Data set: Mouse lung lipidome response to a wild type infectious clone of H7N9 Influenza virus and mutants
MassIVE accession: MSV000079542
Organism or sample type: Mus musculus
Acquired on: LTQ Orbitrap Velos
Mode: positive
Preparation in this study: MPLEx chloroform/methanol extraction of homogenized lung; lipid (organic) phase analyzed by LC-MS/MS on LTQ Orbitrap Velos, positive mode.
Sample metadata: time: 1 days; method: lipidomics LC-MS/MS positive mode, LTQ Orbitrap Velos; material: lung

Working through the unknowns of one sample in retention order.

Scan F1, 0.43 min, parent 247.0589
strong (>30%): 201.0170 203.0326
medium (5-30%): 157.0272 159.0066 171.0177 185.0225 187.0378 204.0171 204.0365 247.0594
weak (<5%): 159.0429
Mass differences fit C2H6O to 201.0170. Candidate ion formulas, none certain: C7H12N4O4P+ (score 0.55, explains 85%). The first would be C7H11N4O4P as [M+H]+. Under C7H12N4O4P+: peaks explained: 204.0171 C5H7N3O4P+, 203.0326 C5H8N4O3P+, 201.0170 C5H6N4O3P+.

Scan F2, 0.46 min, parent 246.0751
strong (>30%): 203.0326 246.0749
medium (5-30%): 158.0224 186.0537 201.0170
Mass differences fit C2H7N to 201.0170, C2H4O2 to 186.0537.

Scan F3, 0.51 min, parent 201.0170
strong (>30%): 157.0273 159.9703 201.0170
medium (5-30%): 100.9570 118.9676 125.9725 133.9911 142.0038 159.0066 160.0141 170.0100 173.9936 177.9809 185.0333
Mass differences fit C2H2O to 159.0066, CO2 to 157.0273.

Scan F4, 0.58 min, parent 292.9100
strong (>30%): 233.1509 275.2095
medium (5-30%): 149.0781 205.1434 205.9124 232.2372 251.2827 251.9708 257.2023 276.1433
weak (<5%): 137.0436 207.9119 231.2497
Reads as inorganic or metal-containing ion. This scan alone may not settle the call. Estimated probability 0.78.

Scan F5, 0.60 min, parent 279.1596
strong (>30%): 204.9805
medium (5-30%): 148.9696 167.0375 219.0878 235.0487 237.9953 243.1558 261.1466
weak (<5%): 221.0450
Ion formula C16H23O4+; adduct and structure open. This scan alone may not settle the call. Much of the strong signal is not assigned to this ion.

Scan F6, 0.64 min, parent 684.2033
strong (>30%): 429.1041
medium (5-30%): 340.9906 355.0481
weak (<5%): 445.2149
Reads as siloxane background ion. This scan alone may not settle the call. Estimated probability 0.93.

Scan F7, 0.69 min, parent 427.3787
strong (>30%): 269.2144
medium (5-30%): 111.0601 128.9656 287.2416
Ion formula C26H51O4+; adduct and structure open. This scan alone may not settle the call. Much of the strong signal is not assigned to this ion.

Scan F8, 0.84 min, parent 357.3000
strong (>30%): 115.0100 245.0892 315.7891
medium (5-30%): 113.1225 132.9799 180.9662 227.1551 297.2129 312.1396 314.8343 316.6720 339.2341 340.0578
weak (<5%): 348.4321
Ion formula probably C21H41O4+. This scan alone may not settle the call. Much of the strong signal is not assigned to this ion.

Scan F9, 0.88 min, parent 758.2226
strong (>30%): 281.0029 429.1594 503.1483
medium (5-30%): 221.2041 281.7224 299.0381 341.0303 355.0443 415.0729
Reads as siloxane background ion. This scan alone may not settle the call. Estimated probability 0.93.

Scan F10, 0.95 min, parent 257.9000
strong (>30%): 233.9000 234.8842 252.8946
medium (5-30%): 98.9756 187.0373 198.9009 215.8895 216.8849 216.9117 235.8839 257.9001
Reads as inorganic or metal-containing ion. Estimated probability 0.80.

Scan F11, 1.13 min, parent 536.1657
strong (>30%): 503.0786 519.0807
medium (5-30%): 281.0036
Reads as siloxane background ion. This scan alone may not settle the call. Estimated probability 0.93.

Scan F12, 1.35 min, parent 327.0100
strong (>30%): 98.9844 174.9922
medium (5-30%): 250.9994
Ion formula probably C9H19Cl3O4P+. Estimated probability 0.80.
Possible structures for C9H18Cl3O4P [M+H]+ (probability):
Tris(2-chloropropyl) phosphate, CC(Cl)COP(=O)(OCC(C)Cl)OCC(C)Cl, p=39%
Tris(1-chloro-2-propyl)phosphate, CC(CCl)OP(=O)(OC(C)CCl)OC(C)CCl, p=17%
bis(1-chloropropan-2-yl) 2-chloropropyl phosphate, CC(Cl)COP(=O)(OC(C)CCl)OC(C)CCl, p=6%
1-chloropropan-2-yl bis(2-chloropropyl) phosphate, CC(Cl)COP(=O)(OCC(C)Cl)OC(C)CCl, p=4%
Tris(3-chloropropyl) phosphate, O=P(OCCCCl)(OCCCCl)OCCCCl, p=4%
something else, p=30%

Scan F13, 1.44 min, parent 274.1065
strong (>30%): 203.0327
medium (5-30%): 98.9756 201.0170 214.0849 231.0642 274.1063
Unknown.

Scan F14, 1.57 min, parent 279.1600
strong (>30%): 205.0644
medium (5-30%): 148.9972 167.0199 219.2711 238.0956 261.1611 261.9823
Ion formula probably C16H23O4+. This scan alone may not settle the call. Much of the strong signal is not assigned to this ion.

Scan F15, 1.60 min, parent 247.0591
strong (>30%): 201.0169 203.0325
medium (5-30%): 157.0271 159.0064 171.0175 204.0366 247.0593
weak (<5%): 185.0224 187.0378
Mass differences fit C2H6O to 201.0169. Candidate ion formulas, none certain: C7H12N4O4P+ (score 0.58, explains 83%). The first would be C7H11N4O4P as [M+H]+. Under C7H12N4O4P+: fragments: 203.0325 C5H8N4O3P+, 201.0169 C5H6N4O3P+.

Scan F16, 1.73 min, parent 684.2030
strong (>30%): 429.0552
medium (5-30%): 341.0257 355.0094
Reads as siloxane background ion. This scan alone may not settle the call. Estimated probability 0.93.

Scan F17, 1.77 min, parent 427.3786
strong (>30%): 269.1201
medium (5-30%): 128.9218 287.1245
Ion formula C26H51O4+; adduct and structure open. This scan alone may not settle the call. Much of the strong signal is not assigned to this ion.

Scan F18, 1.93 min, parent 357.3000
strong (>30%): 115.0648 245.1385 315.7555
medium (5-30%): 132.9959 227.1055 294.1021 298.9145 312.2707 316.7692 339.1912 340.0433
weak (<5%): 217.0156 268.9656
Ion formula probably C21H41O4+. This scan alone may not settle the call. Much of the strong signal is not assigned to this ion.

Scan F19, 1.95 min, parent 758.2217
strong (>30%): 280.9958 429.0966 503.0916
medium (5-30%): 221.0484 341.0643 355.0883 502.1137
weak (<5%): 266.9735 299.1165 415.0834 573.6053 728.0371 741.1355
Reads as siloxane background ion. This scan alone may not settle the call. Estimated probability 0.93.

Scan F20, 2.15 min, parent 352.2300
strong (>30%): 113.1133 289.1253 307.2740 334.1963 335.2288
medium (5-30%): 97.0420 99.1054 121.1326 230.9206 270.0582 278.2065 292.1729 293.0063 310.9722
No annotation.

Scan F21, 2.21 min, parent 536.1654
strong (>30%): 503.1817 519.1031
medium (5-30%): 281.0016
Reads as siloxane background ion. This scan alone may not settle the call. Estimated probability 0.93.

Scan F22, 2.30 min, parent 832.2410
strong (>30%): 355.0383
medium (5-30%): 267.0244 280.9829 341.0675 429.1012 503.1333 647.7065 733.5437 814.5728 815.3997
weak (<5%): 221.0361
Reads as siloxane background ion. This scan alone may not settle the call. Estimated probability 0.93.

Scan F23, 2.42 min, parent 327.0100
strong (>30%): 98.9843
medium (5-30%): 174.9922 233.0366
Ion formula probably C9H19Cl3O4P+. Estimated probability 0.88.
Possible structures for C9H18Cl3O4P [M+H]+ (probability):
Tris(1-chloro-2-propyl)phosphate, CC(CCl)OP(=O)(OC(C)CCl)OC(C)CCl, p=30%
Tris(2-chloropropyl) phosphate, CC(Cl)COP(=O)(OCC(C)Cl)OCC(C)Cl, p=4%
something else, p=66%

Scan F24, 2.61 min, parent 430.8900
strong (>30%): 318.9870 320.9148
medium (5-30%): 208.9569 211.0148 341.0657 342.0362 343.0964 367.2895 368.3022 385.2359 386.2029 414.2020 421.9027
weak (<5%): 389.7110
Reads as inorganic or metal-containing ion. This scan alone may not settle the call. Estimated probability 0.76.

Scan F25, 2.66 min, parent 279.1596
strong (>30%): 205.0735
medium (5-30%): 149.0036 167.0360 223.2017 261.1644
Ion formula probably C16H23O4+. This scan alone may not settle the call. Much of the strong signal is not assigned to this ion.

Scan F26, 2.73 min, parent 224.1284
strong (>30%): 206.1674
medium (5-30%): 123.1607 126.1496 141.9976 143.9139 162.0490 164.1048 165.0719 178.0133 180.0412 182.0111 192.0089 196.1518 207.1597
Ion formula C12H18NO3+; adduct and structure open. This scan alone may not settle the call. Much of the strong signal is not assigned to this ion.

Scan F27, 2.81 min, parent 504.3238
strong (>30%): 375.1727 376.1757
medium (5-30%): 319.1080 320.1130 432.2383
Ion formula C29H47NO4P+; adduct and structure open. Another ion of the same compound would help confirm this. Much of the strong signal is not assigned to this ion.

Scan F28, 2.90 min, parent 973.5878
strong (>30%): 375.1466 431.2488 487.3466 [C27H53O3P2+]
medium (5-30%): 319.1020
weak (<5%): 955.5183
Ion formula probably C58H87O8P2+. Another ion of the same compound would help confirm this. Estimated probability 0.74.

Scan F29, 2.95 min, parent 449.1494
strong (>30%): 337.0246 [C11H15O8P2+ (loss of C8H16)] 393.0875 [C15H23O8P2+ (loss of C4H8)]
medium (5-30%): 99.0266 155.0103 [C3H8O5P+] 260.9926 [C5H11O8P2+ (loss of C14H20)] 449.1441
weak (<5%): 136.9998 [C3H6O4P+] 147.1169 [C11H15+]
Ion formula probably C19H31O8P2+. This scan alone may not settle the call. Estimated probability 0.71.
Possible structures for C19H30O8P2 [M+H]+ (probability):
CC(C)(C)c1ccc(OP2(=O)OCC3(COP(=O)(O)OC3)CO2)c(C(C)(C)C)c1, p=32%
something else, p=68%
